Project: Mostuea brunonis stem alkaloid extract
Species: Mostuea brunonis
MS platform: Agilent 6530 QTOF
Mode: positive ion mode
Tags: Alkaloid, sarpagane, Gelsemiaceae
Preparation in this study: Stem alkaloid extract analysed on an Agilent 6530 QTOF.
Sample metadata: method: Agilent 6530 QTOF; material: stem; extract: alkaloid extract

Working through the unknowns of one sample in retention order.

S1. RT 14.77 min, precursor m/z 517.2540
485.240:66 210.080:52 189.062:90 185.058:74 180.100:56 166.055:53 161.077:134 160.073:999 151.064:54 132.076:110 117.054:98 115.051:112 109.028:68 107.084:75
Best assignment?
Fragments with one fitting formula: 117.054 C5H9O3+, 109.028 C6H5O2+.

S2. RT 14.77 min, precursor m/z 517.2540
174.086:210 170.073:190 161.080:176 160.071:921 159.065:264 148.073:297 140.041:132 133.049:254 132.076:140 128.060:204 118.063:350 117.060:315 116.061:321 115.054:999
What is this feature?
Fragments with one fitting formula: 159.065 C7H11O4+, 133.049 C5H9O4+, 115.054 C9H7+.

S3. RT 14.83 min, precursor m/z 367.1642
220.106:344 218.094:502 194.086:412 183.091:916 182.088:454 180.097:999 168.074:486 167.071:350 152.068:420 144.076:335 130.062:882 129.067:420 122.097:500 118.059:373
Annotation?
Fragments with one fitting formula: 144.076 C5H10N3O2+.

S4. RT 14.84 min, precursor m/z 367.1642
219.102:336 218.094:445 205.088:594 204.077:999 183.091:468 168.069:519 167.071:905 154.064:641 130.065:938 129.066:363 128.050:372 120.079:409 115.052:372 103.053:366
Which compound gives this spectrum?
Best ion formula, uncertain: C21H23N2O4+.

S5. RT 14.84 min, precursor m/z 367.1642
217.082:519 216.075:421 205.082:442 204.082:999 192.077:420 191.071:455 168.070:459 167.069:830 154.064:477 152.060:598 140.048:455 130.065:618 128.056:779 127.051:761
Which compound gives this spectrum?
Fragments with one fitting formula: 130.065 C9H8N+. Commonly read as 130.065 (indole methylene), though other structures fit.

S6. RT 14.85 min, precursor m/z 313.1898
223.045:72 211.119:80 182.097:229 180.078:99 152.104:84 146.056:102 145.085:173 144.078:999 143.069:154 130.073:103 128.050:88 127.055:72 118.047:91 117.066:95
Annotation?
Best ion formula, uncertain: C19H25N2O2+. A better scan would help confirm this. Much of the strong signal is not assigned to this ion.

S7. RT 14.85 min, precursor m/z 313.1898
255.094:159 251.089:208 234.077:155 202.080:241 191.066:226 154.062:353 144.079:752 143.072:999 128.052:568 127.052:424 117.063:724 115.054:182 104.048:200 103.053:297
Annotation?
Best ion formula, uncertain: C19H25N2O2+. A better scan would help confirm this. Much of the strong signal is not assigned to this ion.

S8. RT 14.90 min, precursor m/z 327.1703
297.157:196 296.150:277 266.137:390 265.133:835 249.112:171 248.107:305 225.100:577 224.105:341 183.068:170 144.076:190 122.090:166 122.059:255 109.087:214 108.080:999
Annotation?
[M+H]+ of C19H22N2O3, probably Gelsenicine, CCC1=NC2CC3(C(=O)N(OC)c4ccccc43)C3CC1C2CO3.
Annotated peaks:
  108.080 C7H10N+
  122.059 C7H8NO+
  183.068 C12H9NO+•
  224.105 C15H14NO+
  225.100 C14H13N2O+
  265.133 C17H17N2O+
  296.150 C18H20N2O2+•
Chance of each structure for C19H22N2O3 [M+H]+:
  Gelsenicine, CCC1=NC2CC3(C(=O)N(OC)c4ccccc43)C3CC1C2CO3 (82%)
  CC=C1NC2CC3(C(=O)N(OC)c4ccccc43)C3CC1C2CO3 (5%)
  CCC1=NC2CC3(C(=O)Nc4cc(OC)ccc43)C3CC1C2CO3 (4%)
  none of these (9%)

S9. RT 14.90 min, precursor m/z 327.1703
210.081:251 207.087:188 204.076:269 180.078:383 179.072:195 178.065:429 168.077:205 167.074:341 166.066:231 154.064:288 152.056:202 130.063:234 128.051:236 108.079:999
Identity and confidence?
The ion is C19H23N2O3+. A better scan would help confirm this.

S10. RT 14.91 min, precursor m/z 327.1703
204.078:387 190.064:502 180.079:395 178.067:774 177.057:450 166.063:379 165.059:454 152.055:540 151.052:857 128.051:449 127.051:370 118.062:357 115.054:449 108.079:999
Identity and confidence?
The ion is C19H23N2O3+. A better scan would help confirm this.

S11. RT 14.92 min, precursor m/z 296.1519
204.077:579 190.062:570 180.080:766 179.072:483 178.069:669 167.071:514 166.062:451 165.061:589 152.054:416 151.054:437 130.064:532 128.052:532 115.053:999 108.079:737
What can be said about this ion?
Not annotated.

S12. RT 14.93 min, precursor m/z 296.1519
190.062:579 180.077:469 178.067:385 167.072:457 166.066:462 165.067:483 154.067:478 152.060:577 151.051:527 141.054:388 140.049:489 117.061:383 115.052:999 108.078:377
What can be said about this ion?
Unknown.

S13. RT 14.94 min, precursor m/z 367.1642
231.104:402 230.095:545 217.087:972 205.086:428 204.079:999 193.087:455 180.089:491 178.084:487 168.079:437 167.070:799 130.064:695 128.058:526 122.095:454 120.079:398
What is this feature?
Fragments with one fitting formula: 167.070 C9H11O3+, 130.064 C9H8N+. Commonly read as 130.064 (indole methylene), though other structures fit.

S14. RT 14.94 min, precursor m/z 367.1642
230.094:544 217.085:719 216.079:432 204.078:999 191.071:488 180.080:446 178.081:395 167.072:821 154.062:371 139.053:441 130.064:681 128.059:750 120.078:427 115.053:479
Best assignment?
No annotation.

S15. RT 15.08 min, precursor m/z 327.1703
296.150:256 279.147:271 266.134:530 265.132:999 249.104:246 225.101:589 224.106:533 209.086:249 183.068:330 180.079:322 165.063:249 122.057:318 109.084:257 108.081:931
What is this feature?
[M+H]+ of C19H22N2O3, probably Gelsenicine, CCC1=NC2CC3(C(=O)N(OC)c4ccccc43)C3CC1C2CO3.

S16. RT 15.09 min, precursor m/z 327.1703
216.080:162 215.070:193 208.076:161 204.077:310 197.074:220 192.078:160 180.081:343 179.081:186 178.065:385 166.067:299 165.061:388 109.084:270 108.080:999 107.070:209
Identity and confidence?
[M+H]+ of C19H22N2O3, probably Gelsenicine, CCC1=NC2CC3(C(=O)N(OC)c4ccccc43)C3CC1C2CO3.
Annotated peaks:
  107.070 C4H11O3+
  108.080 C7H10N+
  178.065 C13H8N+
  179.081 C9H11N2O2+
  192.078 C11H12O3+•
  204.077 C12H12O3+•
  208.076 C14H10NO+
  215.070 C13H11O3+
  216.080 C16H10N+
Chance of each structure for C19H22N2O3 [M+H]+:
  Gelsenicine, CCC1=NC2CC3(C(=O)N(OC)c4ccccc43)C3CC1C2CO3 (82%)
  CC=C1NC2CC3(C(=O)N(OC)c4ccccc43)C3CC1C2CO3 (3%)
  none of these (15%)

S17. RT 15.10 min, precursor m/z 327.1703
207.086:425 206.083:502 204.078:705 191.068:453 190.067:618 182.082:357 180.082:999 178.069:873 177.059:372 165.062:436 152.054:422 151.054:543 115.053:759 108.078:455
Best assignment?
C19H23N2O3+; most likely C19H22N2O3 as [M+H]+. No structure assigned.

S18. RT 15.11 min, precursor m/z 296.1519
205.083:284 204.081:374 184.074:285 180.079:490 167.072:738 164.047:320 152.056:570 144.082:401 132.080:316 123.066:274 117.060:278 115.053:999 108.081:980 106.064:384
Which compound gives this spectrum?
Fragments with one fitting formula: 132.080 C9H10N+, 123.066 C5H7N4+.

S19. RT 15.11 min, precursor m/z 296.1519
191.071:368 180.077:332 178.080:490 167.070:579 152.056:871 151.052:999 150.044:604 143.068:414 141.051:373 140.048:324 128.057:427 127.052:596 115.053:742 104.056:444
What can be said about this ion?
Fragments with one fitting formula: 115.053 C9H7+.

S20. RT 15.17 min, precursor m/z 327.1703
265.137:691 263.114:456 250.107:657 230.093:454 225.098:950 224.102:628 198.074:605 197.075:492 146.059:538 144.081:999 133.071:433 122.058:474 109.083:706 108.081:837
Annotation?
C19H23N2O3+; most likely C19H22N2O3 as [M+H]+. No structure assigned. Much of the strong signal is not assigned to this ion.

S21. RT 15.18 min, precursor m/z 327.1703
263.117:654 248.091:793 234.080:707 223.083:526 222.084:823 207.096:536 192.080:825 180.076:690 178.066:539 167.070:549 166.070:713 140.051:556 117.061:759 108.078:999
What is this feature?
Fragments with one fitting formula: 167.070 C9H11O3+.

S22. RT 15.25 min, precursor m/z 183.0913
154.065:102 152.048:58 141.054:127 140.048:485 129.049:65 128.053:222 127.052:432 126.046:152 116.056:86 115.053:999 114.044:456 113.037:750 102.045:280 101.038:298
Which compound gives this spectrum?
C12H11N2+; most likely C12H10N2 as [M+H]+. No structure assigned. Much of the strong signal is not assigned to this ion.

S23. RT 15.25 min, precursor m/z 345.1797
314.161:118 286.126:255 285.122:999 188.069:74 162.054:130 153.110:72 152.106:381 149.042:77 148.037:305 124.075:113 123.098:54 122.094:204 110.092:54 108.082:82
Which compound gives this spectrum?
Best ion formula, uncertain: C19H25N2O4+.
Annotated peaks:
  124.075 C7H10NO+
  152.106 C9H14NO+
  162.054 C9H8NO2+
  285.122 C16H17N2O3+
  314.161 C18H22N2O3+•

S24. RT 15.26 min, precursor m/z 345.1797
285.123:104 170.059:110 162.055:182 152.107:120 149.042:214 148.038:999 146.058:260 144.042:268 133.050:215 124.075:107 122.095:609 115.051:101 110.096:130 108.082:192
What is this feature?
Fragments with one fitting formula: 152.107 C9H14NO+, 148.038 C8H6NO2+, 133.050 C6H5N4+, 124.075 C7H10NO+, 110.096 C7H12N+.

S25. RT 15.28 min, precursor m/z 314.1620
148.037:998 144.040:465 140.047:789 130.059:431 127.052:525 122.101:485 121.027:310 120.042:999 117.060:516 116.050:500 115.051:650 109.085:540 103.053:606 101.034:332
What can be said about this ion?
Fragments with one fitting formula: 101.034 C3H5N2O2+.

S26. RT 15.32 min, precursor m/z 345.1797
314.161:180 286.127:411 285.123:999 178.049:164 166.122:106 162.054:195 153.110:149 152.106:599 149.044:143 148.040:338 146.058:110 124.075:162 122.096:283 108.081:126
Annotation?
Best ion formula, uncertain: C19H25N2O4+.
Annotated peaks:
  108.081 C7H10N+
  122.096 C8H12N+
  124.075 C7H10NO+
  148.040 C8H6NO2+
  152.106 C9H14NO+
  162.054 C9H8NO2+
  166.122 C10H16NO+
  178.049 C9H8NO3+
  285.123 C16H17N2O3+
  314.161 C18H22N2O3+•

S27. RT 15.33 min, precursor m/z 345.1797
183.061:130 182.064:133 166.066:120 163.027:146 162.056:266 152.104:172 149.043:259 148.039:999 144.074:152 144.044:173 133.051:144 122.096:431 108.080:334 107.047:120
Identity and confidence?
Fragments with one fitting formula: 122.096 C8H12N+, 108.080 C7H10N+.

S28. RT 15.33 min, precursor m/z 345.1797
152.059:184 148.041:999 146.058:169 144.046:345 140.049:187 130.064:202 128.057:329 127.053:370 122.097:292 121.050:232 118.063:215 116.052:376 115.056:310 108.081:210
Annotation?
Fragments with one fitting formula: 140.049 C10H6N+.

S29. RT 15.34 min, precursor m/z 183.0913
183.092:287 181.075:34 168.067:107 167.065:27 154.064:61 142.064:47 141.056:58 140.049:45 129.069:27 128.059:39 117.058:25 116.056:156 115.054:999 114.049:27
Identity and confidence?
C12H11N2+; most likely C12H10N2 as [M+H]+. No structure assigned. A better scan would help confirm this.
Annotated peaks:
  115.054 C9H7+
  140.049 C10H6N+
  142.064 C10H8N+
  154.064 C11H8N+
  168.067 C11H8N2+•
  183.092 C12H11N2+ (precursor)
Chance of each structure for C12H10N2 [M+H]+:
  Harman, Cc1nccc2c1[nH]c1ccccc12 (38%)
  none of these (62%)
